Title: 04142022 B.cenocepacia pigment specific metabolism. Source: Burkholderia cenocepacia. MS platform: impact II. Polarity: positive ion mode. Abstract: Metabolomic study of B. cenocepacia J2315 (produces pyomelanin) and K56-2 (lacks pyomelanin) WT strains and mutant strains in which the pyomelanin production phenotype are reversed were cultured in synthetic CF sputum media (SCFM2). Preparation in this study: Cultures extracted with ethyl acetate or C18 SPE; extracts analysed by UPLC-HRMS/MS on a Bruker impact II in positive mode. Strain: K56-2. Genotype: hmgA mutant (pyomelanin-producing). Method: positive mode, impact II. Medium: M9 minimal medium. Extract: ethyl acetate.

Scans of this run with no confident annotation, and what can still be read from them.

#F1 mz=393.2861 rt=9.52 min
209.128   0.068 C11H17N2O2+ (C10H20N2O lost); 218.128   0.034; 292.202   0.115 C18H28O3+•; 293.186   0.092 C16H25N2O3+ (C5H12N2 lost); 302.186   0.158 C19H26O3+•; 376.259   1.000 C21H34N3O3+ (NH3 lost); 377.262   0.232; 379.013   0.115
Result: [M+NH4]+ of C21H33N3O3; best candidate, uncertain: CC(C)(C)C(=O)Nc1cc(NC(=O)C(C)(C)C)cc(NC(=O)C(C)(C)C)c1. Class: Benzene and substituted derivatives.
Candidates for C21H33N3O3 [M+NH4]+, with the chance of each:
CC(C)(C)C(=O)Nc1cc(NC(=O)C(C)(C)C)cc(NC(=O)C(C)(C)C)c1 0.66
N-[3,5-bis(2-methylbutanoylamino)phenyl]-2-methylbutanamide, CCC(C)C(=O)Nc1cc(NC(=O)C(C)CC)cc(NC(=O)C(C)CC)c1 0.05
none of these 0.29

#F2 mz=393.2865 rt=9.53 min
209.129   0.073; 218.130   0.034; 275.177   0.037; 292.203   0.139 C18H28O3+•; 293.186   0.091 C16H25N2O3+ (C5H12N2 lost); 302.186   0.170 C19H26O3+•; 303.189   0.035; 348.966   0.034; 376.259   1.000 C21H34N3O3+ (NH3 lost); 377.262   0.246; 379.013   0.097
Result: [M+NH4]+ of C21H33N3O3; best candidate, uncertain: CC(C)(C)C(=O)Nc1cc(NC(=O)C(C)(C)C)cc(NC(=O)C(C)(C)C)c1.
Candidates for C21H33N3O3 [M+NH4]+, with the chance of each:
CC(C)(C)C(=O)Nc1cc(NC(=O)C(C)(C)C)cc(NC(=O)C(C)(C)C)c1 0.67
N-[3,5-bis(2-methylbutanoylamino)phenyl]-2-methylbutanamide, CCC(C)C(=O)Nc1cc(NC(=O)C(C)CC)cc(NC(=O)C(C)CC)c1 0.05
none of these 0.28

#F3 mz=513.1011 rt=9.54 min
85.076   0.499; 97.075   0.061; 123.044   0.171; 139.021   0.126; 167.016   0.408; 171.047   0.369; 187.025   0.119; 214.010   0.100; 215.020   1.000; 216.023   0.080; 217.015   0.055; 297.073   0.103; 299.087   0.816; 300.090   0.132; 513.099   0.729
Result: Small ions: 123.044 C7H7O2+, 85.076 C4H9N2+.

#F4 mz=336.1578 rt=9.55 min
81.070   0.064 C6H9+; 123.116   0.085 C9H15+; 124.112   0.495 C8H14N+; 136.052   1.000 C5H11ClNO+; 137.055   0.049; 138.049   0.186; 242.139   0.092; 336.158   0.455 C15H27ClNO5+ precursor
Result: Ion formula probably C15H27ClNO5+.
Candidates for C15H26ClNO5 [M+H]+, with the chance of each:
CC1(C)CC(OC(=O)CCC(=O)O)CC(C)(C)N1OCCCl (in silico) 0.15
none of these 0.85

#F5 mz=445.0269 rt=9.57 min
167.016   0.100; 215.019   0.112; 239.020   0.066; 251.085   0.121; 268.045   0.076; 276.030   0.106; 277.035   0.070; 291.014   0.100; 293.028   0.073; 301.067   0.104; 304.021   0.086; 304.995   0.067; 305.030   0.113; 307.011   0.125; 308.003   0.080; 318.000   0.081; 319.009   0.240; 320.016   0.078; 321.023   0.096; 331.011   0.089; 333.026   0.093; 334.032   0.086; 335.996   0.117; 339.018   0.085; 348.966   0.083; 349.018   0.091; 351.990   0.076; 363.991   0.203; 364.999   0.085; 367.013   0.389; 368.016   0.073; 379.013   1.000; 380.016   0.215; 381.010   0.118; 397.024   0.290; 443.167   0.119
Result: Mass differences fit CH4S to 397.024, CH2O2 + H2O to 381.010.

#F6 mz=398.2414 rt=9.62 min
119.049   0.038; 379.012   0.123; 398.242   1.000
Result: Ion formula probably C21H33N3NaO3+. Another ion of the same compound would help confirm this.

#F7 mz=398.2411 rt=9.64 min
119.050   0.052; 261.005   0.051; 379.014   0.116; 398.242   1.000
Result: Ion formula probably C21H33N3NaO3+. Another ion of the same compound would help confirm this.

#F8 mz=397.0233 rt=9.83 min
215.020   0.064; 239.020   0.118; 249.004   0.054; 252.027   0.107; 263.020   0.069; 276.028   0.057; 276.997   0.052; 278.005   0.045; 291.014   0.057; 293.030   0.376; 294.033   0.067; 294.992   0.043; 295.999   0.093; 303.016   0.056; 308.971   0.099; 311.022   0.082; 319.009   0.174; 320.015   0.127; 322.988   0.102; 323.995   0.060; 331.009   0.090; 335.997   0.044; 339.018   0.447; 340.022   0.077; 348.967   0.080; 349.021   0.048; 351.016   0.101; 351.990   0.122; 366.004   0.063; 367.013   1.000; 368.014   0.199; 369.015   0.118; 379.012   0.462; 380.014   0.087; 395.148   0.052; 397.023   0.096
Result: Likely metal adduct ion.

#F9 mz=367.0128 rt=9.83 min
223.995   0.030; 237.005   0.030; 239.019   0.056 C11H11O2S2+ (C5H4O2S lost); 244.018   0.030; 245.028   0.051; 249.005   0.045; 252.027   0.076 C12H12O2S2+•; 263.019   0.051 C13H11O2S2+ (C3H4O2S lost); 272.013   0.021; 276.997   0.036 C13H9O3S2+ (C3H6OS lost); 278.008   0.055; 280.977   0.030; 286.027   0.027; 287.037   0.124 C15H11O4S+ (CH4S2 lost); 291.015   0.037 C14H11O3S2+ (C2H4OS lost); 293.030   0.199 C14H13O3S2+ (C2H2OS lost); 294.030   0.042; 296.000   0.055; 303.986   0.065; 304.994   0.042 C14H9O4S2+ (C2H6S lost); 307.010   0.072 C14H11O4S2+ (C2H4S lost); 308.971   0.081 C13H9O3S3+ (C3H6O lost); 311.022   0.054 C14H15O2S3+ (C2O2 lost); 319.010   0.673 C15H11O4S2+ (CH4S lost); 320.014   0.189; 336.967   0.035; 339.018   0.333 C15H15O3S3+ (CO lost); 340.020   0.071; 351.989   0.135 C15H12O4S3+•; 352.995   0.021; 367.012   1.000 C16H15O4S3+ precursor
Result: Ion formula probably C16H15O4S3+.

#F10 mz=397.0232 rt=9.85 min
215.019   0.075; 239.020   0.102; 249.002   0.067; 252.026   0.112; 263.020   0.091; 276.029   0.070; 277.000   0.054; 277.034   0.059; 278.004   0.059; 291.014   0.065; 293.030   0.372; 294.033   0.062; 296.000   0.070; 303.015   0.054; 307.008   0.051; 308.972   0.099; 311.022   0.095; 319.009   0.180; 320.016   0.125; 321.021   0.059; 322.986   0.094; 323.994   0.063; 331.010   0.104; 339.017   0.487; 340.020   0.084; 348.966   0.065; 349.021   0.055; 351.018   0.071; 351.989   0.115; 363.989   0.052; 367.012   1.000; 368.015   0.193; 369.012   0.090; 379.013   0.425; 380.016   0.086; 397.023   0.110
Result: Likely metal adduct ion.

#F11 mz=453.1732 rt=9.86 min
195.063   0.159 C8H12NaO4+; 281.099   0.248 C12H18NaO6+ (C8H12O4 lost); 282.102   0.034; 367.136   0.059; 453.173   1.000 C20H30NaO10+ precursor
Result: [M+Na]+ of C20H30O10; best candidate, uncertain: CC1CC(=O)OC(C)CC(=O)OC(C)CC(=O)OC(C)CC(=O)OC(C)CC(=O)O1. Class: Carboxylic acids and derivatives.
Candidates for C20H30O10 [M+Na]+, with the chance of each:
CC1CC(=O)OC(C)CC(=O)OC(C)CC(=O)OC(C)CC(=O)OC(C)CC(=O)O1 0.51
CCC1OC(=O)C(CC)OC(=O)C(CC)OC(=O)C(CC)OC(=O)C(CC)OC1=O 0.04
none of these 0.45

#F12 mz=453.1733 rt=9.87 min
195.062   0.275 C8H12NaO4+; 196.067   0.018; 281.099   0.378 C12H18NaO6+ (C8H12O4 lost); 282.102   0.046; 367.136   0.114; 453.173   1.000 C20H30NaO10+ precursor
Result: [M+Na]+ of C20H30O10; best candidate, uncertain: CC1CC(=O)OC(C)CC(=O)OC(C)CC(=O)OC(C)CC(=O)OC(C)CC(=O)O1. Class: Carboxylic acids and derivatives.
Candidates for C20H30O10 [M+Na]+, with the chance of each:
CC1CC(=O)OC(C)CC(=O)OC(C)CC(=O)OC(C)CC(=O)OC(C)CC(=O)O1 0.51
CCC1OC(=O)C(CC)OC(=O)C(CC)OC(=O)C(CC)OC(=O)C(CC)OC1=O 0.04
none of these 0.45

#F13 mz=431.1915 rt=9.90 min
69.033   0.544 C4H5O+; 87.044   0.103 C4H7O2+; 97.077   0.039; 133.064   0.094 C9H9O+; 155.070   1.000 C8H11O3+; 156.075   0.067; 173.081   0.102 C8H13O4+; 241.107   0.168 C12H17O5+ (C8H14O5 lost); 259.117   0.100 C12H19O6+ (C8H12O4 lost); 345.156   0.065
Result: [M+H]+ of C20H30O10; best candidate, uncertain: CC1CC(=O)OC(C)CC(=O)OC(C)CC(=O)OC(C)CC(=O)OC(C)CC(=O)O1. Class: Carboxylic acids and derivatives.
Candidates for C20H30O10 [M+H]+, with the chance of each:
CC1CC(=O)OC(C)CC(=O)OC(C)CC(=O)OC(C)CC(=O)OC(C)CC(=O)O1 0.56
none of these 0.44

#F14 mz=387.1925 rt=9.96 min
71.049   0.043 C4H7O+; 83.049   0.133 C5H7O+; 101.059   0.039; 119.049   0.145 C8H7O+; 147.116   0.042 C11H15+; 175.015   1.000 C6H8O4P+; 176.019   0.051; 193.026   0.035; 227.047   0.044 C10H12O4P+ (C9H20O2 lost); 231.079   0.049; 275.067   0.055 C11H16O6P+ (C8H16 lost); 331.130   0.540 C15H24O6P+ (C4H8 lost); 332.134   0.079; 387.193   0.394 C19H32O6P+ precursor
Result: Ion formula probably C19H32O6P+.
Candidates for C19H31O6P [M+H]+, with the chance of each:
CC(C)(C)c1ccc(OP2(=O)OCC(CO)(CO)CO2)c(C(C)(C)C)c1 (in silico) 0.18
none of these 0.82

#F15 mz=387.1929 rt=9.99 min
71.049   0.041 C4H7O+; 83.049   0.106 C5H7O+; 101.060   0.043 C5H9O2+; 147.117   0.053 C11H15+; 175.015   1.000 C6H8O4P+; 176.019   0.059; 193.026   0.030; 227.047   0.059 C10H12O4P+ (C9H20O2 lost); 231.078   0.054 C10H16O4P+ (C9H16O2 lost); 275.067   0.065 C11H16O6P+ (C8H16 lost); 331.130   0.603 C15H24O6P+ (C4H8 lost); 332.134   0.082; 387.193   0.469 C19H32O6P+ precursor
Result: Ion formula probably C19H32O6P+.
Candidates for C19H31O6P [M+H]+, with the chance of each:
CC(C)(C)c1ccc(OP2(=O)OCC(CO)(CO)CO2)c(C(C)(C)C)c1 (in silico) 0.18
none of these 0.82

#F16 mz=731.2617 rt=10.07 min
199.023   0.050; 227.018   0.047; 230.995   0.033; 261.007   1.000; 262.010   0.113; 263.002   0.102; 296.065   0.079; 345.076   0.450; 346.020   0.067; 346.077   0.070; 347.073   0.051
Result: Ranked ion formulas (unconfirmed): C39H43N2O10S+ 0.17.
